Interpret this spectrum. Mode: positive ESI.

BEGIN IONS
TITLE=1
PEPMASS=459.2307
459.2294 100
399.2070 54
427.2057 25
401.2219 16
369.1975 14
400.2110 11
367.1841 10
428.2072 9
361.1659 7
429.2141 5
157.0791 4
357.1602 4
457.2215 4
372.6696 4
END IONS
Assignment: Tentative composition C27H36ClO4+. Eluted at 4.6 min.

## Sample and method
Organism or sample type: Sarcophyton glaucum
MS platform: maXis
Extract: dichloromethane-methanol (1:1)
Method: C18 reverse phase, ESI positive, maXis
Material: soft coral, dried
Setting: marine, 5-30 m depth
Study: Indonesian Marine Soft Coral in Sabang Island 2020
Tags: Diterpenoid, Cembrane, Sabang Island
Accession: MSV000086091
